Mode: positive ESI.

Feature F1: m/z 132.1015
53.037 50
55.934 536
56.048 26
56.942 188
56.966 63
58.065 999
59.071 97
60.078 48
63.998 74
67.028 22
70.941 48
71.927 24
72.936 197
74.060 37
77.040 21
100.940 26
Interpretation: C6H14NO2+; most likely C6H13NO2 as [M+H]+. No structure assigned. Class: Carboxylic acids and derivatives. Observed at 0.3 min.
Peaks:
53.037 = C4H5+ (loss of C2H9NO2)
58.065 = C3H8N+ (loss of C3H6O2)

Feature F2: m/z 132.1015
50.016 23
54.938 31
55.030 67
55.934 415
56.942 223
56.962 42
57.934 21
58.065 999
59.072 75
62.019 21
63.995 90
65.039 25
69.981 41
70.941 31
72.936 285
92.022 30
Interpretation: C6H14NO2+; most likely C6H13NO2 as [M+H]+. No structure assigned. Class: Carboxylic acids and derivatives. Observed at 0.3 min.
Peaks:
58.065 = C3H8N+ (loss of C3H6O2)

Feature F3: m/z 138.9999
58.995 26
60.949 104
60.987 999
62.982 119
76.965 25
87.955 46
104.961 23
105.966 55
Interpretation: Likely inorganic or metal-containing ion. Observed at 0.3 min.

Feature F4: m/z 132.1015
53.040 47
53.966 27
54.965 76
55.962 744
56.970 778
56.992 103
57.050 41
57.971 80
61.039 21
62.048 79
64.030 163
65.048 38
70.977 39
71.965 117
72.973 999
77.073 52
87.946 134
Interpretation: Ion formula probably C6H14NO2+. This scan alone may not settle the call. Much of the strong signal is not assigned to this ion. Observed at 0.3 min.

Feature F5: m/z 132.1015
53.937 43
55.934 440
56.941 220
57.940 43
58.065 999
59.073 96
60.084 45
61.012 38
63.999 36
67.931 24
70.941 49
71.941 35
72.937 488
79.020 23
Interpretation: C6H14NO2+; most likely C6H13NO2 as [M+H]+. No structure assigned. Much of the strong signal is not assigned to this ion. Observed at 0.4 min.

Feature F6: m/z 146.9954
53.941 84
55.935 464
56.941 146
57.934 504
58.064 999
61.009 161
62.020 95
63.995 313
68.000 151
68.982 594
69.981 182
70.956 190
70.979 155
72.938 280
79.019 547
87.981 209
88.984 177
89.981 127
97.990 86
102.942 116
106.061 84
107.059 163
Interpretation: Likely inorganic or metal-containing ion. This scan alone may not settle the call. Observed at 0.4 min.

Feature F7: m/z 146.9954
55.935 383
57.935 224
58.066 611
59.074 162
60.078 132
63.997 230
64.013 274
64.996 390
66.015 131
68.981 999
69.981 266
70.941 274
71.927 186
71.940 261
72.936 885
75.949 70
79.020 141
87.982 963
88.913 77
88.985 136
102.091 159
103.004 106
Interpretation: Likely inorganic or metal-containing ion. This scan alone may not settle the call. Observed at 0.4 min.

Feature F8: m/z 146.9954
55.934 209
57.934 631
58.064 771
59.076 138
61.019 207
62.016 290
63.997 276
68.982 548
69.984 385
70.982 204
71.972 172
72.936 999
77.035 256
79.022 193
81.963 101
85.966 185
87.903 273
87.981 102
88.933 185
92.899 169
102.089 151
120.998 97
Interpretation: Likely inorganic or metal-containing ion. This scan alone may not settle the call. Observed at 0.4 min.

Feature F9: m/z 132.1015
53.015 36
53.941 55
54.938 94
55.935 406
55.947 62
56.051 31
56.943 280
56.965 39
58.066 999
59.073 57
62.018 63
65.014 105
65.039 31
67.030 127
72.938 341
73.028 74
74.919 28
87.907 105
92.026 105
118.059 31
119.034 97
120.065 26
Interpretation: C6H14NO2+; most likely C6H13NO2 as [M+H]+. No structure assigned. Much of the strong signal is not assigned to this ion. Observed at 0.4 min.

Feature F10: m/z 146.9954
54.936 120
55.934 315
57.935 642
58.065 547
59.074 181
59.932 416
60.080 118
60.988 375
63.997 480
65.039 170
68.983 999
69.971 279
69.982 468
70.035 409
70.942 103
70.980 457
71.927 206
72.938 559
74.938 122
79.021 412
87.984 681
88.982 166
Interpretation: Likely inorganic or metal-containing ion. This scan alone may not settle the call. Observed at 0.4 min.

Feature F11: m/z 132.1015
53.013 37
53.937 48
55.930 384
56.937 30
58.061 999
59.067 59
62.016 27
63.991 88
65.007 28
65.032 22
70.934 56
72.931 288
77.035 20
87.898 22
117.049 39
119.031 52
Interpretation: Ion formula probably C6H14NO2+. This scan alone may not settle the call. Much of the strong signal is not assigned to this ion. Observed at 0.4 min.

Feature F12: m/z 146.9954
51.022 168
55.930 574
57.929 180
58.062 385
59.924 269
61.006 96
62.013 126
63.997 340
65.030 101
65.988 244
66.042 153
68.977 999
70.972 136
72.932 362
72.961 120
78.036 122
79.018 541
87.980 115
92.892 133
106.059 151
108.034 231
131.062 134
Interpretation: Likely inorganic or metal-containing ion. This scan alone may not settle the call. Observed at 0.4 min.

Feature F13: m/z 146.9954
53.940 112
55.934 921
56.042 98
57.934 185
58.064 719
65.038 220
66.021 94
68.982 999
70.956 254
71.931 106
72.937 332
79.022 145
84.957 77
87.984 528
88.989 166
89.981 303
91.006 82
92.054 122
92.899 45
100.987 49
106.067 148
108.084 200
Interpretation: Likely inorganic or metal-containing ion. This scan alone may not settle the call. Observed at 0.4 min.

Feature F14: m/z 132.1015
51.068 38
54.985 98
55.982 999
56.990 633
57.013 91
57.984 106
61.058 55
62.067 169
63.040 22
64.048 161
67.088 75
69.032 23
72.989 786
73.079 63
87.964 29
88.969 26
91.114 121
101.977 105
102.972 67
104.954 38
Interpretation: The ion is C6H14NO2+. Much of the strong signal is not assigned to this ion. Observed at 0.4 min.

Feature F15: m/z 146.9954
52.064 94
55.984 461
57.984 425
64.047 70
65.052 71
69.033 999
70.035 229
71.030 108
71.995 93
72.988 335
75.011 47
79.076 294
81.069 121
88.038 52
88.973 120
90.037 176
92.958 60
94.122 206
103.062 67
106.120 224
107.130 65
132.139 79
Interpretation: Likely inorganic or metal-containing ion. This scan alone may not settle the call. Observed at 0.4 min.

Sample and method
Study organism: Marine sponges, algae and tunicates
Preparation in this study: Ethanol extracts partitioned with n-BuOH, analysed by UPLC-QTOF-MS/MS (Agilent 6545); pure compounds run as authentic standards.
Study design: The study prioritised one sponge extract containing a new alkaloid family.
Method: UPLC-QTOF MS/MS, Agilent 6545
Material: marine sponge n-BuOH extract
Extract: n-BuOH partition of EtOH extract
Project: Marine Specimens Lab
